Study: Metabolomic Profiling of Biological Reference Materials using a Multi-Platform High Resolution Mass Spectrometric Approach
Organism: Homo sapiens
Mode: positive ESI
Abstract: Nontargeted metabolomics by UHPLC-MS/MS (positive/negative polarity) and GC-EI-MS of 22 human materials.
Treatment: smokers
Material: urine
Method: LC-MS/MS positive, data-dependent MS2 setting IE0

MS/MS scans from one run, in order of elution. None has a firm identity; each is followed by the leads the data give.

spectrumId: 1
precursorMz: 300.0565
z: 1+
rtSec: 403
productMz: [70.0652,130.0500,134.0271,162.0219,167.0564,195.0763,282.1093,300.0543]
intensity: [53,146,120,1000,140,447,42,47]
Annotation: Small ions: 167.0564 C6H7N4O2+, 70.0652 C4H8N+. No confident formula. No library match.

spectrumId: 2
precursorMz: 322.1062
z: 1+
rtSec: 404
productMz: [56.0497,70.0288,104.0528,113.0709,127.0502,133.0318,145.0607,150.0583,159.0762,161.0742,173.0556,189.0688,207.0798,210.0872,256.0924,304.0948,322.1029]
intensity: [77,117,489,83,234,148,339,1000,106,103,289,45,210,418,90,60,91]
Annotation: Tentatively Asp-Gly-Met, CSCCC(NC(=O)CNC(=O)C(N)CC(=O)O)C(=O)O or a related isomer (C11H19N3O6S, [M+H]+). Estimated probability 0.51.
Structure candidates for C11H19N3O6S [M+H]+, most likely first: Asp-Gly-Met, CSCCC(NC(=O)CNC(=O)C(N)CC(=O)O)C(=O)O, p=0.11; not listed, p=0.89
Peak assignments: 56.0497 = C3H6N+; 70.0288 = C3H4NO+; 104.0528 = C4H10NS+; 113.0709 = C5H9N2O+; 127.0502 = C5H7N2O2+; 133.0318 = C5H9O2S+; 145.0607 = C5H9N2O3+; 150.0583 = C5H12NO2S+; 159.0762 = C6H11N2O3+; 161.0742 = C6H13N2OS+; 173.0556 = C6H9N2O4+; 189.0688 = C7H13N2O2S+; 207.0798 = C7H15N2O3S+; 210.0872 = C9H12N3O3+; 256.0924 = C10H14N3O5+ (loss of CH6OS); 322.1029 = C11H20N3O6S+ precursor

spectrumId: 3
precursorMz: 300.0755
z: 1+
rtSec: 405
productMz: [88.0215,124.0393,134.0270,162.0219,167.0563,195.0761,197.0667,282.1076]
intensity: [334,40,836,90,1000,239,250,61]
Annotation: Tentative composition C10H14N5O4S+. Estimated probability 0.54.
Peak assignments: 88.0215 = C3H6NS+; 124.0393 = C6H6NO2+; 134.0270 = C4H8NO2S+; 162.0219 = C5H8NO3S+; 167.0563 = C6H7N4O2+; 195.0761 = C9H11N2O3+; 197.0667 = C7H9N4O3+

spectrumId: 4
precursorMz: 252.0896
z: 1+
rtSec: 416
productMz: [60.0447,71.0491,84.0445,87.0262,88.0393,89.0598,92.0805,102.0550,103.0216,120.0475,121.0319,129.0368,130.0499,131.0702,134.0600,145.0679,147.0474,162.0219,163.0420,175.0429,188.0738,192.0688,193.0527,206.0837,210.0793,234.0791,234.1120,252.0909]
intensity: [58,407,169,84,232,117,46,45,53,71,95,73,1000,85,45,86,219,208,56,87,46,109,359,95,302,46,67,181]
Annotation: Tentatively N-Acetyl-S- (3,4-dihydroxybutyl)-cysteine, CC(=O)NC(CSCCC(O)CO)C(=O)O or a related isomer (C9H17NO5S, [M+H]+). Class: Carboxylic acids and derivatives. Estimated probability 0.50.
Structure candidates for C9H17NO5S [M+H]+, most likely first: N-Acetyl-S- (3,4-dihydroxybutyl)-cysteine, CC(=O)NC(CSCCC(O)CO)C(=O)O, p=0.19; not listed, p=0.81
Peak assignments: 60.0447 = C2H6NO+; 71.0491 = C4H7O+; 84.0445 = C4H6NO+; 87.0262 = C4H7S+; 88.0393 = C3H6NO2+; 89.0598 = C4H9O2+; 102.0550 = C4H8NO2+; 103.0216 = C4H7OS+; 120.0475 = C4H10NOS+; 121.0319 = C4H9O2S+; 129.0368 = C6H9OS+; 130.0499 = C5H8NO3+; 131.0702 = C6H11O3+; 134.0600 = C8H8NO+; 145.0679 = C7H13OS+; 147.0474 = C6H11O2S+; 162.0219 = C5H8NO3S+ (loss of C4H10O2); 163.0420 = C6H11O3S+ (loss of C3H7NO2); 175.0429 = C7H11O3S+ (loss of C2H7NO2); 188.0738 = C8H14NO2S+ (loss of CH2O2 + H2O); 192.0688 = C7H14NO3S+ (loss of C2H4O2); 193.0527 = C7H13O4S+ (loss of C2H5NO); 206.0837 = C8H16NO3S+ (loss of CH2O2); 210.0793 = C7H16NO4S+ (loss of C2H2O); 234.0791 = C9H16NO4S+ (loss of H2O); 252.0909 = C9H18NO5S+ precursor

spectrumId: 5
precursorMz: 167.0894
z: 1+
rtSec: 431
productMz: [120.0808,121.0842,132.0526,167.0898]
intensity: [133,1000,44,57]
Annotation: Tentative composition C9H12NO2+. What was isolated is the M+1 isotope of that ion.

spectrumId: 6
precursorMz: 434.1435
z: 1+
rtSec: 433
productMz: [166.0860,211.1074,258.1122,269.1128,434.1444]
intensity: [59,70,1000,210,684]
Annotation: Losses from the precursor: C6H8O6 to 258.1122. No confident formula. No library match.

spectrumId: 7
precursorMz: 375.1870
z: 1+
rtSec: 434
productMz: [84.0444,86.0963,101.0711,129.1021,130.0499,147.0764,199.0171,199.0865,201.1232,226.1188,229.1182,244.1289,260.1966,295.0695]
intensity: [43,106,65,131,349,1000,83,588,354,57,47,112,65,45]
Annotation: Tentative composition C15H27N4O7+. This scan alone may not settle the call. Estimated probability 0.89.
Peak assignments: 84.0444 = C4H6NO+; 86.0963 = C5H12N+; 101.0711 = C4H9N2O+; 129.1021 = C6H13N2O+; 130.0499 = C5H8NO3+; 147.0764 = C5H11N2O3+; 199.0865 = C12H11N2O+; 201.1232 = C9H17N2O3+; 226.1188 = C10H16N3O3+; 229.1182 = C10H17N2O4+; 244.1289 = C10H18N3O4+; 260.1966 = C12H26N3O3+

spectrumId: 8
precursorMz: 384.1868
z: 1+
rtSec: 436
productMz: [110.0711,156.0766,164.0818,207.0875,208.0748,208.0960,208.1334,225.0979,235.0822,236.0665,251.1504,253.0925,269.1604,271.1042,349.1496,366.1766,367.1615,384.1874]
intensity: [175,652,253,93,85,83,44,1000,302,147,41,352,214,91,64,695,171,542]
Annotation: Tentatively CC(C)CC(NC(=O)C(Cc1cnc[nH]1)NC(=O)C(N)CC(=O)O)C(=O)O or a related isomer (C16H25N5O6, [M+H]+). Estimated probability 0.51.
Peak assignments: 110.0711 = C5H8N3+; 156.0766 = C6H10N3O2+; 164.0818 = C8H10N3O+; 207.0875 = C9H11N4O2+; 208.0748 = C14H10NO+; 208.0960 = C11H14NO3+; 208.1334 = C12H18NO2+; 225.0979 = C9H13N4O3+; 235.0822 = C10H11N4O3+; 236.0665 = C10H10N3O4+; 251.1504 = C12H19N4O2+; 253.0925 = C10H13N4O4+; 269.1604 = C12H21N4O3+; 271.1042 = C10H15N4O5+; 349.1496 = C16H21N4O5+ (loss of H2O + NH3); 366.1766 = C16H24N5O5+ (loss of H2O); 367.1615 = C16H23N4O6+ (loss of NH3); 384.1874 = C16H26N5O6+ precursor

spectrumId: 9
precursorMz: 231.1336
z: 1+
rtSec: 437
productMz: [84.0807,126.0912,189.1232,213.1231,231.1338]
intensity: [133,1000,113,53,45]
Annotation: [M+H]+ of C10H18N2O4, probably N,N'-Diacetyl-lysine, CC(=O)NCCCCC(NC(C)=O)C(=O)O. Class: Carboxylic acids and derivatives. Estimated probability 0.77.
Structure candidates for C10H18N2O4 [M+H]+, most likely first: N,N'-Diacetyl-lysine, CC(=O)NCCCCC(NC(C)=O)C(=O)O, p=0.77; not listed, p=0.23
Peak assignments: 84.0807 = C5H10N+; 126.0912 = C7H12NO+; 189.1232 = C8H17N2O3+ (loss of C2H2O); 213.1231 = C10H17N2O3+ (loss of H2O); 231.1338 = C10H19N2O4+ precursor

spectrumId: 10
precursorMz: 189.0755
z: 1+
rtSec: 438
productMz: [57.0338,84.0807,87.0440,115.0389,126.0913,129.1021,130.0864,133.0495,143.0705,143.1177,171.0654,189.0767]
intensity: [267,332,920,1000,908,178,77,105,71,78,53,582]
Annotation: Losses from the precursor: C5H8O4 to 57.0338. Small ions: 171.0654 C8H11O4+, 143.0705 C7H11O3+, 133.0495 C5H9O4+, 126.0913 C7H12NO+, 115.0389 C5H7O3+, 87.0440 C4H7O2+, 84.0807 C5H10N+, 57.0338 C3H5O+. No confident formula. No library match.

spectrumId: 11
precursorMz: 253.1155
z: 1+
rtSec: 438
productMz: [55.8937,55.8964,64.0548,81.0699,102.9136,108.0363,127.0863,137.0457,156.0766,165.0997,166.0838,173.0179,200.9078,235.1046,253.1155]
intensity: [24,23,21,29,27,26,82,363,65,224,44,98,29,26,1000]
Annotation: Ion formula C10H18N2NaO4+; adduct and structure open. This ion alone may not settle the call.

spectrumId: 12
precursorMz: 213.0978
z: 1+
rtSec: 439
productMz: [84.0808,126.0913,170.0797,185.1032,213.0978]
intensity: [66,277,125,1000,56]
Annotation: [M+H]+ of C8H12N4O3; best candidate, uncertain: CN(C=O)c1c(N)n(C)c(=O)n(C)c1=O. Class: Diazines. Estimated probability 0.63.
Structure candidates for C8H12N4O3 [M+H]+, most likely first: CN(C=O)c1c(N)n(C)c(=O)n(C)c1=O, p=0.63; not listed, p=0.37
Peak assignments: 84.0808 = C5H10N+; 126.0913 = C7H12NO+ (loss of CHN3O2); 170.0797 = C6H10N4O2+•; 185.1032 = C7H13N4O2+ (loss of CO); 213.0978 = C8H13N4O3+ precursor

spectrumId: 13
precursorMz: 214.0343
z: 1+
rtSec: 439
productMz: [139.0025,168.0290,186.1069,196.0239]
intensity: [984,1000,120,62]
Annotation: [M+H]+ of C8H7NO6, probably 5-((carboxymethyl)-carbamoyl)furan-2-carboxylic acid, O=C(O)CNC(=O)c1ccc(C(=O)O)o1. Class: Carboxylic acids and derivatives. Estimated probability 0.73.
Structure candidates for C8H7NO6 [M+H]+, most likely first: 5-((carboxymethyl)-carbamoyl)furan-2-carboxylic acid, O=C(O)CNC(=O)c1ccc(C(=O)O)o1, p=0.73; not listed, p=0.27
Peak assignments: 168.0290 = C7H6NO4+ (loss of CH2O2); 196.0239 = C8H6NO5+ (loss of H2O)

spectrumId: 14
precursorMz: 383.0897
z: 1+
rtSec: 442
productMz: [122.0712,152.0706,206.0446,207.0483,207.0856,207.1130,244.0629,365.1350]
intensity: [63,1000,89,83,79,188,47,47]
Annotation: Small ions: 152.0706 C8H10NO2+, 122.0712 C6H8N3+. No confident formula. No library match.

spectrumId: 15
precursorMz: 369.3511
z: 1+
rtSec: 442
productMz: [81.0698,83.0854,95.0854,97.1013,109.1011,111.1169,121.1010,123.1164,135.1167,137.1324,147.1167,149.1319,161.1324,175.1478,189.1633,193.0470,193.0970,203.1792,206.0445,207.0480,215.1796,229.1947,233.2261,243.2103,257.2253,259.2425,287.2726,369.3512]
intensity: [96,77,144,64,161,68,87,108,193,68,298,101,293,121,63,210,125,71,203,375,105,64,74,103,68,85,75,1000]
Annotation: Ion formula C27H45+; adduct and structure open. Class: Steroids and steroid derivatives. Estimated probability 1.00.
Structure candidates, most likely first: Cholesterol, CC(C)CCCC(C)C1CCC2C3CC=C4CC(O)CCC4(C)C3CCC12C as [M+H-H2O]+, p=0.25; 5-beta-cholestan-3-beta,6-beta-diol, CC(C)CCCC(C)C1CCC2C3CC(O)C4CC(O)CCC4(C)C3CCC12C as [M+H-2H2O]+, p=0.07; CC(C)CCCC(C)C1CCC2C3CCC4CC(O)CC(O)C4(C)C3CCC12C as [M+H-2H2O]+, p=0.07; 5alpha-Hydroxycholesterol, CC(C)CCCC(C)C1CCC2C3CCC4(O)CC(O)CCC4(C)C3CCC12C as [M+H-2H2O]+, p=0.06; 5beta-cholestane-3alpha,7alpha-diol, CC(C)CCCC(C)C1CCC2C3C(O)CC4CC(O)CCC4(C)C3CCC12C as [M+H-2H2O]+, p=0.04; not listed, p=0.51
Peak assignments: 81.0698 = C6H9+; 83.0854 = C6H11+; 95.0854 = C7H11+; 97.1013 = C7H13+; 109.1011 = C8H13+; 111.1169 = C8H15+; 121.1010 = C9H13+; 123.1164 = C9H15+; 135.1167 = C10H15+; 137.1324 = C10H17+; 147.1167 = C11H15+; 149.1319 = C11H17+; 161.1324 = C12H17+; 175.1478 = C13H19+; 189.1633 = C14H21+; 203.1792 = C15H23+; 215.1796 = C16H23+; 229.1947 = C17H25+; 233.2261 = C17H29+; 243.2103 = C18H27+; 257.2253 = C19H29+; 259.2425 = C19H31+; 287.2726 = C21H35+ (loss of C6H10); 369.3512 = C27H45+ precursor
